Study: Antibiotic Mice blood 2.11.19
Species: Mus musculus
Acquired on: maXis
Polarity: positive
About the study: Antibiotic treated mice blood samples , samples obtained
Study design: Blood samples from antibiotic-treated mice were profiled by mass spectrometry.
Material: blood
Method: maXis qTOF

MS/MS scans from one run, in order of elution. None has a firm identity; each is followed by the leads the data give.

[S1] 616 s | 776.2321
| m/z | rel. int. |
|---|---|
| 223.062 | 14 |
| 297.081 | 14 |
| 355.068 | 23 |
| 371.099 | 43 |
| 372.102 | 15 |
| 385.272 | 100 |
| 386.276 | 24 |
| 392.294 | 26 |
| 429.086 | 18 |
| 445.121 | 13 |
Likely siloxane background ion. A better scan would help confirm this. Confidence 0.93.

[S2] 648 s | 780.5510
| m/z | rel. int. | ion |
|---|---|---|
| 146.982 | 35 |  |
| 184.075 | 100 |  |
| 185.076 | 15 |  |
| 385.268 | 7 |  |
| 575.502 | 14 |  |
| 597.493 | 36 |  |
| 598.484 | 11 |  |
| 721.473 | 21 | C39H71NaO8P+ |
| 722.482 | 13 |  |
| 780.557 | 34 | C42H80NNaO8P+ (precursor) |
Best ion formula, uncertain: C42H80NNaO8P+. Likely class: Glycerophospholipids. Confidence 0.62.

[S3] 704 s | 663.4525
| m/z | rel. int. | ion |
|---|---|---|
| 369.352 | 31 | C27H45+ |
| 383.140 | 13 | C22H24O4P+ |
| 439.204 | 51 | C26H32O4P+ |
| 495.267 | 100 | C30H40O4P+ |
| 496.270 | 40 |  |
| 497.271 | 10 |  |
| 551.332 | 68 |  |
| 552.334 | 26 |  |
| 607.389 | 20 | C38H56O4P+ |
| 663.453 | 13 | C42H64O4P+ (precursor) |
[M+H]+ of C42H63O4P, probably Tris(2,4-di-tert-butylphenyl)phosphate, CC(C)(C)c1ccc(OP(=O)(Oc2ccc(C(C)(C)C)cc2C(C)(C)C)Oc2ccc(C(C)(C)C)cc2C(C)(C)C)c(C(C)(C)C)c1. Likely class: Organic phosphoric acids and derivatives. Confidence 0.80.
Structure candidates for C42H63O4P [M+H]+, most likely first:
Tris(2,4-di-tert-butylphenyl)phosphate, CC(C)(C)c1ccc(OP(=O)(Oc2ccc(C(C)(C)C)cc2C(C)(C)C)Oc2ccc(C(C)(C)C)cc2C(C)(C)C)c(C(C)(C)C)c1 (0.80)
none of these (0.20)

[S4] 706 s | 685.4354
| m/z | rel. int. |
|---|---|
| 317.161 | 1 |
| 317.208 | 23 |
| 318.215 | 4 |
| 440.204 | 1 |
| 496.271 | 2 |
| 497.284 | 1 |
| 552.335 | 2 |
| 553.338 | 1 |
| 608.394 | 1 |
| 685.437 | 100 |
Ion formula C42H63NaO4P+; adduct and structure open. This ion alone may not settle the call.

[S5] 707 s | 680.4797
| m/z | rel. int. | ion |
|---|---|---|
| 439.198 | 13 |  |
| 495.263 | 100 | C30H40O4P+ |
| 496.271 | 44 |  |
| 497.260 | 7 |  |
| 551.327 | 81 | C34H48O4P+ |
| 552.334 | 24 |  |
| 607.389 | 67 | C38H56O4P+ |
| 608.395 | 23 |  |
| 663.451 | 33 | C42H64O4P+ |
| 664.466 | 13 |  |
[M+NH4]+ of C42H63O4P, probably Tris(2,4-di-tert-butylphenyl)phosphate, CC(C)(C)c1ccc(OP(=O)(Oc2ccc(C(C)(C)C)cc2C(C)(C)C)Oc2ccc(C(C)(C)C)cc2C(C)(C)C)c(C(C)(C)C)c1. Likely class: Organic phosphoric acids and derivatives. Confidence 0.80.
Structure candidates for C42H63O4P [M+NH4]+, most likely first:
Tris(2,4-di-tert-butylphenyl)phosphate, CC(C)(C)c1ccc(OP(=O)(Oc2ccc(C(C)(C)C)cc2C(C)(C)C)Oc2ccc(C(C)(C)C)cc2C(C)(C)C)c(C(C)(C)C)c1 (0.80)
none of these (0.20)

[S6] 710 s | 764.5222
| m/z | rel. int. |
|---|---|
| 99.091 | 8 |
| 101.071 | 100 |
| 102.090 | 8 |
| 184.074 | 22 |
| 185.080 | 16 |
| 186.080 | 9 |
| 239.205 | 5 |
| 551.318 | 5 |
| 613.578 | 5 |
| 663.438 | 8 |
Ion formula C43H75NO8P+; adduct and structure open. Much of the strong signal is not assigned to this ion.

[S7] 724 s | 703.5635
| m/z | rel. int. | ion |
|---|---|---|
| 135.118 | 9 | C10H15+ |
| 164.160 | 7 |  |
| 213.008 | 7 |  |
| 335.216 | 100 | C18H32NaO4+ |
| 336.215 | 30 |  |
| 337.229 | 15 |  |
| 355.059 | 18 |  |
| 587.550 | 6 |  |
| 701.539 | 8 |  |
| 703.563 | 89 | C45H76NaO4+ (precursor) |
Ion C45H76NaO4+, likely [M+Na]+ of C45H76O4; structure open. A better scan would help confirm this. Confidence 0.70.

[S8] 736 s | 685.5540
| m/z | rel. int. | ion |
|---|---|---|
| 95.087 | 3 |  |
| 119.085 | 3 |  |
| 220.220 | 2 |  |
| 317.121 | 2 |  |
| 317.206 | 100 | C18H30NaO3+ |
| 317.852 | 2 |  |
| 318.209 | 21 |  |
| 319.224 | 3 |  |
| 685.557 | 28 | C45H74NaO3+ (precursor) |
Ion C45H74NaO3+, likely [M+Na]+ of C45H74O3; structure open. Likely class: Steroids and steroid derivatives. Confidence 0.82.

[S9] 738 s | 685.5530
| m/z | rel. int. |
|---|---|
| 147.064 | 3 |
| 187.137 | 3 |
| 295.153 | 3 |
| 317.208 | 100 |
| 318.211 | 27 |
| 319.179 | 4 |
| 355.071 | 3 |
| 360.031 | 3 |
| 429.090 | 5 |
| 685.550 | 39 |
Ion C45H74NaO3+, likely [M+Na]+ of C45H74O3; structure open. Likely class: Steroids and steroid derivatives. A better scan would help confirm this. Confidence 0.76.

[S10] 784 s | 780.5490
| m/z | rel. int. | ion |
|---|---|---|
| 86.094 | 9 |  |
| 146.980 | 100 | C2H5NaO4P+ |
| 184.075 | 18 |  |
| 575.498 | 9 |  |
| 576.509 | 14 |  |
| 597.488 | 33 |  |
| 598.490 | 18 |  |
| 667.517 | 6 |  |
| 721.480 | 24 | C39H71NaO8P+ |
| 722.481 | 17 |  |
Tentatively the lipid PC 34:2 (C42H80NO8P, [M+Na]+). Confidence 0.59.

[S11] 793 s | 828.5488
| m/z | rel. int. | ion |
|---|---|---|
| 146.983 | 14 | C4H4O4P+ |
| 184.072 | 100 |  |
| 207.995 | 19 |  |
| 284.914 | 6 |  |
| 645.489 | 25 | C43H65O4+ |
| 646.491 | 9 |  |
| 647.513 | 7 |  |
| 769.481 | 19 | C43H71NaO8P+ |
| 770.491 | 8 |  |
| 828.543 | 30 | C46H80NNaO8P+ (precursor) |
Best ion formula, uncertain: C46H80NNaO8P+. Likely class: Glycerophospholipids. Confidence 0.89.
